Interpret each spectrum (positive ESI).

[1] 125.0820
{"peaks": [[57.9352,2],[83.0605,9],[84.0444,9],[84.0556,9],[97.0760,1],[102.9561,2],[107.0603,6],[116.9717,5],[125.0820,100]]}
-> Tentative composition C5H9N4+. RT = 8.8 min

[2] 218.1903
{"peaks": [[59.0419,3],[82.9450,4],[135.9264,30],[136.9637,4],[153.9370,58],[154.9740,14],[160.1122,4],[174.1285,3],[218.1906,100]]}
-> Likely inorganic or metal-containing ion. Confidence 0.80. RT = 8.8 min

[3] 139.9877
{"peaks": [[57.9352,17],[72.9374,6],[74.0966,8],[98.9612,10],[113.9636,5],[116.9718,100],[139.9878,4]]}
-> Likely inorganic or metal-containing ion. This scan alone may not settle the call. Confidence 0.78. RT = 9.0 min

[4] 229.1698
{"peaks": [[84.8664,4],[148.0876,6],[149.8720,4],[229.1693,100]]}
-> Tentative composition C15H21N2+. This scan alone may not settle the call. RT = 8.7 min

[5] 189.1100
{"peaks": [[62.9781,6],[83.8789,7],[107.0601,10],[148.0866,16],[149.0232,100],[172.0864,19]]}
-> Fragments with one fitting formula: 107.0601 C6H7N2+. Formula: undetermined. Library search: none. RT = 9.0 min

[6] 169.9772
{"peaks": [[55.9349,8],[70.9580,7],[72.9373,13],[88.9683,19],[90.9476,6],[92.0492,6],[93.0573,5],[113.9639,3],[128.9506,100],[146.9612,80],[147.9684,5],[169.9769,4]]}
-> Likely inorganic or metal-containing ion. Confidence 0.80. RT = 8.7 min

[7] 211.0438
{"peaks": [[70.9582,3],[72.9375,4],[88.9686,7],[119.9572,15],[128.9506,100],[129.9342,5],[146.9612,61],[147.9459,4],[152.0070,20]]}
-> Likely inorganic or metal-containing ion. Confidence 0.80. RT = 8.9 min

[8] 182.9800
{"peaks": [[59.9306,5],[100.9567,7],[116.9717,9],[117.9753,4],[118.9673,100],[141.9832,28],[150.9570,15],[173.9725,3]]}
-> Likely inorganic or metal-containing ion. Confidence 0.80. RT = 8.8 min

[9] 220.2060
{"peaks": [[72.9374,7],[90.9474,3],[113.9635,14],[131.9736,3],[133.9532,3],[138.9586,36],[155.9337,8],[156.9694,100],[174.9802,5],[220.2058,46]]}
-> Likely inorganic or metal-containing ion. Confidence 0.80. RT = 8.8 min

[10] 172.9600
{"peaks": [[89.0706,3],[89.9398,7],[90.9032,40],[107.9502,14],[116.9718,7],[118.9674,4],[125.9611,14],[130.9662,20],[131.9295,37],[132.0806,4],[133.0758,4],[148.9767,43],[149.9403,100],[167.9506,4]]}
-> Likely inorganic or metal-containing ion. Confidence 0.80. RT = 8.8 min

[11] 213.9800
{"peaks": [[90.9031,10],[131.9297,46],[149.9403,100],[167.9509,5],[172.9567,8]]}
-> Likely inorganic or metal-containing ion. Confidence 0.80. RT = 8.8 min

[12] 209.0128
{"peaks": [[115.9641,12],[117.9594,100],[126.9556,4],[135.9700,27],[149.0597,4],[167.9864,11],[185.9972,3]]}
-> Likely inorganic or metal-containing ion. Confidence 0.80. RT = 9.0 min

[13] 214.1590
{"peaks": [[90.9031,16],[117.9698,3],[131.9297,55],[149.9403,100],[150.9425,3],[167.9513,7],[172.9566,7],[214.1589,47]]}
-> Likely inorganic or metal-containing ion. Confidence 0.80. RT = 9.0 min

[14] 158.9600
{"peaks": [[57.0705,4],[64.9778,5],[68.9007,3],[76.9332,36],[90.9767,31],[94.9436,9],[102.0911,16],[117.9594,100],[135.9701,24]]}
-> Likely inorganic or metal-containing ion. Confidence 0.80. RT = 8.6 min

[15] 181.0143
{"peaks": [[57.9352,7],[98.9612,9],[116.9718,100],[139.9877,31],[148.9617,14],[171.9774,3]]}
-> Likely inorganic or metal-containing ion. Confidence 0.80. RT = 9.1 min

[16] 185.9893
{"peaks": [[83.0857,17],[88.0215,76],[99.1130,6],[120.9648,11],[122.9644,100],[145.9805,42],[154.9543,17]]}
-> Likely inorganic or metal-containing ion. Confidence 0.80. RT = 9.1 min

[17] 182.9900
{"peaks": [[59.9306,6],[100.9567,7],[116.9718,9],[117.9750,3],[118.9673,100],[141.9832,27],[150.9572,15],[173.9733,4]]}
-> Likely inorganic or metal-containing ion. Confidence 0.80. RT = 8.9 min

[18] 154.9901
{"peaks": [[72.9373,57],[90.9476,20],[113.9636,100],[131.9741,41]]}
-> Likely inorganic or metal-containing ion. Confidence 0.80. RT = 8.5 min

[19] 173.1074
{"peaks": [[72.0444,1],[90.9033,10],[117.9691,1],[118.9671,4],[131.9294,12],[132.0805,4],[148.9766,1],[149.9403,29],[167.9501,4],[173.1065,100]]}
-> Likely inorganic or metal-containing ion. Confidence 0.80. RT = 9.1 min

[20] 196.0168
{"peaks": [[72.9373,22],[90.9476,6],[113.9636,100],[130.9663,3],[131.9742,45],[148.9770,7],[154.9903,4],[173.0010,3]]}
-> Likely inorganic or metal-containing ion. Confidence 0.80. RT = 8.5 min

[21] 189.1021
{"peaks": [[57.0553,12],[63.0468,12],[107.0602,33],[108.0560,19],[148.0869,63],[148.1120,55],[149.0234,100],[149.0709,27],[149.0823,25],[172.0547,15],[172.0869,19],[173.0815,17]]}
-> Fragments with one fitting formula: 149.0823 C7H9N4+, 148.0869 C8H10N3+, 107.0602 C6H7N2+. Formula: undetermined. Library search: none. RT = 8.9 min

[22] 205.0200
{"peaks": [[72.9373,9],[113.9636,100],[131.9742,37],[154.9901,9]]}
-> Likely inorganic or metal-containing ion. Confidence 0.80. RT = 8.8 min

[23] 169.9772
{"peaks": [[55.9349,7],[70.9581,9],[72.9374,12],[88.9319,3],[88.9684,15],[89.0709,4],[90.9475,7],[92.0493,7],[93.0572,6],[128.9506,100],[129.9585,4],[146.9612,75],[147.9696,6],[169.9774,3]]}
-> Likely inorganic or metal-containing ion. Confidence 0.80. RT = 9.0 min

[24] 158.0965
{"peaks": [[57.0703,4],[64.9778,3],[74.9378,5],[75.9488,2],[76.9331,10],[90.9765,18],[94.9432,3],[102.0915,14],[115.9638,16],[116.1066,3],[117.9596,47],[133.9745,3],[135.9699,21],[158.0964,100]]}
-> Likely inorganic or metal-containing ion. Confidence 0.80. RT = 8.7 min

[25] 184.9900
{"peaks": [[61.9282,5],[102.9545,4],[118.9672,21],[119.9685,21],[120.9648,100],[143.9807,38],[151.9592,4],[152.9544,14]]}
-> Likely inorganic or metal-containing ion. Confidence 0.80. RT = 8.6 min

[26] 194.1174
{"peaks": [[58.0656,19,"C3H8N+"],[70.9420,5],[70.9582,5],[107.0490,4,"C7H7O+ (C4H9NO lost)"],[111.9684,13],[111.9843,6],[112.9665,5],[129.9788,6],[130.9666,12],[135.0440,67,"C8H7O2+ (C3H9N lost)"],[136.0475,4],[148.9769,22],[194.1173,100,"C11H16NO2+ (precursor)"]]}
-> Likely formula C11H16NO2 ([M]+, ion C11H16NO2+). Confidence 0.74. RT = 8.9 min.
Ranked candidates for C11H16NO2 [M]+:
- 0.53 (4-carboxyphenyl)methyl-trimethylazanium, C[N+](C)(C)Cc1ccc(C(=O)O)cc1
- 0.47 none of these

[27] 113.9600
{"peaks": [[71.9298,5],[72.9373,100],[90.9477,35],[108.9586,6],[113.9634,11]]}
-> Likely inorganic or metal-containing ion. Confidence 0.80. RT = 9.1 min

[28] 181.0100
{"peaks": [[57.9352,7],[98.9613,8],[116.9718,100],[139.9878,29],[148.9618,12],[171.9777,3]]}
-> Likely inorganic or metal-containing ion. Confidence 0.80. RT = 8.6 min

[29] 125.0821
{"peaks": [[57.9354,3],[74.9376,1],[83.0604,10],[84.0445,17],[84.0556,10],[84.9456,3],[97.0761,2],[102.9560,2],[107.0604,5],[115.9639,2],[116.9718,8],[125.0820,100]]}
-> Tentative composition C5H9N4+. RT = 9.1 min

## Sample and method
Source: Rattus
Instrument: Q Exactive
Preparation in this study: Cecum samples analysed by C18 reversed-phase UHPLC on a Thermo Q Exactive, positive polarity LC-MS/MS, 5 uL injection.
Run details: method: C18 reversed-phase UHPLC, Q Exactive, positive mode; material: cecum
Study: SEED - Rat Cecum
